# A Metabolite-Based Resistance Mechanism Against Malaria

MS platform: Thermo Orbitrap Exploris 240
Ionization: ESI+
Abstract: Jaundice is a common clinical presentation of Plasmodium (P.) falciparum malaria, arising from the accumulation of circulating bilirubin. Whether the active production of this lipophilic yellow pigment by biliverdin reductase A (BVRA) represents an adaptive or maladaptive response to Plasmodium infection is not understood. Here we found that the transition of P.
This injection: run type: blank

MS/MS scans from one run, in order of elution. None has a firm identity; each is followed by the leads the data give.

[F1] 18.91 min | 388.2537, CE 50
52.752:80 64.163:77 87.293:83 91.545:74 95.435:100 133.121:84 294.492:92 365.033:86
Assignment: Ion formula probably C16H38NO9+. This scan alone may not settle the call. Some main peaks are unassigned, so the spectrum may be mixed.

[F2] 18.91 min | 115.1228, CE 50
44.130:11 52.903:12 55.054:32[C4H7+ loss of C2H8N2] 70.669:13 72.081:100[C4H10N+ loss of C2H5N] 113.592:13
Assignment: C6H15N2+; most likely C6H14N2 as [M+H]+. No structure assigned. Estimated probability 0.76.

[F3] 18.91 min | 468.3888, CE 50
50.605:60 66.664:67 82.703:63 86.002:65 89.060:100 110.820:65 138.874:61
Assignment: Composition C24H54NO7+; not identified further. This scan alone may not settle the call. Some main peaks are unassigned, so the spectrum may be mixed.

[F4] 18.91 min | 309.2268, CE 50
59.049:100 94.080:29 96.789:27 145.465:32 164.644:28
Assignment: Composition C15H33O6+; not identified further. This scan alone may not settle the call. Some main peaks are unassigned, so the spectrum may be mixed.

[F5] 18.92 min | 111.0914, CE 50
49.766:2 69.579:3 70.065:22[C4H8N+ loss of C2H3N] 72.267:2 76.240:3 79.498:3 88.503:3 111.092:100[C6H11N2+ precursor]
Assignment: Composition C6H11N2+; not identified further. This scan alone may not settle the call. Estimated probability 0.97.

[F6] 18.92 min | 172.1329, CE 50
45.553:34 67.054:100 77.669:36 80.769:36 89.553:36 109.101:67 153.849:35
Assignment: Composition C9H18NO2+; not identified further. Some main peaks are unassigned, so the spectrum may be mixed.

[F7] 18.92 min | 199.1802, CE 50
49.168:20 51.732:23 59.335:20 74.096:100[C4H12N+] 181.736:22 199.180:27[C11H23N2O+ precursor]
Assignment: C11H23N2O+; most likely C11H22N2O as [M+H]+. No structure assigned. This scan alone may not settle the call. Estimated probability 0.80.
Chance of each structure for C11H22N2O [M+H]+: 3-cyclohexyl-1,1-diethylurea, CCN(CC)C(=O)NC1CCCCC1: 0.34 | not listed: 0.66

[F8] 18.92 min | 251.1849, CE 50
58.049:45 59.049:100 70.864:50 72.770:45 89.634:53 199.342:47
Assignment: Composition C12H27O5+; not identified further. This scan alone may not settle the call. Some main peaks are unassigned, so the spectrum may be mixed.

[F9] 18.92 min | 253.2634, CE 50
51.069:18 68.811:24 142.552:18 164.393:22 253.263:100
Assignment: Ion formula probably C16H33N2+. This scan alone may not settle the call.

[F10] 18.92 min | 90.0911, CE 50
44.049:100[C2H6N+ loss of C2H6O] 58.024:7 72.081:18[C4H10N+ loss of H2O] 90.091:29[C4H12NO+ precursor]
Assignment: C4H12NO+; most likely C4H11NO as [M+H]+. No structure assigned. Estimated probability 0.81. The spectrum may be mixed.
Chance of each structure for C4H11NO [M+H]+: Dimethylethanolamine, CN(C)CCO: 0.30 | 2-(ethylamino)ethanol, CCNCCO: 0.07 | not listed: 0.63

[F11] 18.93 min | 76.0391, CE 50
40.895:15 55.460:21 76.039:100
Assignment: Ion formula probably C2H6NO2+. This scan alone may not settle the call.

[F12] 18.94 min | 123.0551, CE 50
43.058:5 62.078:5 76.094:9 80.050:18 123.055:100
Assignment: C6H7N2O+; most likely C6H6N2O as [M+H]+. No structure assigned.

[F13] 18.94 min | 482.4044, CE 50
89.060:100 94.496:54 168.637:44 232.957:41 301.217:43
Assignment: Ion formula probably C25H56NO7+. This scan alone may not settle the call. Some main peaks are unassigned, so the spectrum may be mixed.

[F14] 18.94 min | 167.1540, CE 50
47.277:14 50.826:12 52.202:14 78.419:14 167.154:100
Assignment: Ion formula probably C10H19N2+. This scan alone may not settle the call.

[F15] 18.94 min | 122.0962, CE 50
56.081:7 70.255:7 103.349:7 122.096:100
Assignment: Composition C8H12N+; not identified further. This scan alone may not settle the call.

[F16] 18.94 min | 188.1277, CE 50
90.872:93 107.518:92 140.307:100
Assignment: Ion formula probably C9H18NO3+. This scan alone may not settle the call. Some main peaks are unassigned, so the spectrum may be mixed.

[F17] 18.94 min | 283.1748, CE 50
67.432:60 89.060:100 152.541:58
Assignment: Composition C12H27O7+; not identified further. This scan alone may not settle the call. Some main peaks are unassigned, so the spectrum may be mixed.

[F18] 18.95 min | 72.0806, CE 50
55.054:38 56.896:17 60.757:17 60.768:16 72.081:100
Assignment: Composition C4H10N+; not identified further. This scan alone may not settle the call.

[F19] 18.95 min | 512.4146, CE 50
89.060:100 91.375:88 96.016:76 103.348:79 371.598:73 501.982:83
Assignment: Composition C26H58NO8+; not identified further. This scan alone may not settle the call. Some main peaks are unassigned, so the spectrum may be mixed.

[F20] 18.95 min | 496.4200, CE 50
89.060:100 94.997:90[CH3O5+] 159.686:81
Assignment: C26H58NO7+; most likely C26H54O7 as [M+NH4]+. No structure assigned. Likely class: Organooxygen compounds. This scan alone may not settle the call. Estimated probability 0.92.
Chance of each structure for C26H54O7 [M+NH4]+: 3,6,9,12,15,18-Hexaoxadotriacontan-1-ol, CCCCCCCCCCCCCCOCCOCCOCCOCCOCCOCCO: 0.42 | not listed: 0.58

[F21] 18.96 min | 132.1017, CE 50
47.526:7 47.906:8 72.912:7 81.705:8 86.096:100[C5H12N+ loss of CH2O2]
Assignment: C6H14NO2+; most likely C6H13NO2 as [M+H]+. No structure assigned. Likely class: Carboxylic acids and derivatives. Estimated probability 0.82.
Chance of each structure for C6H13NO2 [M+H]+: Isoleucine, CCC(C)C(N)C(=O)O: 0.26 | Leucine, CC(C)CC(N)C(=O)O: 0.04 | not listed: 0.70

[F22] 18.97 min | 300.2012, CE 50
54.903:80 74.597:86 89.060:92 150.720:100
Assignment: Composition C12H30NO7+; not identified further. Another ion of the same compound would help confirm this. Some main peaks are unassigned, so the spectrum may be mixed.

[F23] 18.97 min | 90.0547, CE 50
40.799:8 43.383:8 43.659:8 43.701:8 44.049:100[C2H6N+ loss of CH2O2] 48.390:9 51.492:8 58.475:9 72.081:25
Assignment: Tentatively Alanine, CC(N)C(=O)O (C3H7NO2, [M+H]+). Likely class: Carboxylic acids and derivatives. Estimated probability 0.51.
Chance of each structure for C3H7NO2 [M+H]+: Alanine, CC(N)C(=O)O: 0.51 | Sarcosine, CNCC(=O)O: 0.13 | not listed: 0.36

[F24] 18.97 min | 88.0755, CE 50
42.803:14 43.018:34[C2H3O+ loss of C2H7N] 48.854:15 69.124:16 70.065:53[C4H8N+ loss of H2O] 88.076:100[C4H10NO+ precursor]
Assignment: C4H10NO+; most likely C4H9NO as [M+H]+. No structure assigned. Estimated probability 0.88.
Chance of each structure for C4H9NO [M+H]+: Dimethylacetamide, CC(=O)N(C)C: 0.24 | 3-aminobutan-2-one, CC(=O)C(C)N: 0.07 | pyrrolidin-3-ol, OC1CCNC1: 0.04 | 2-(1-Aziridinyl)ethanol, OCCN1CC1: 0.03 | not listed: 0.62

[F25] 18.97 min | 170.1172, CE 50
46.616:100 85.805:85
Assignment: Composition C9H16NO2+; not identified further. This scan alone may not settle the call. Some main peaks are unassigned, so the spectrum may be mixed.
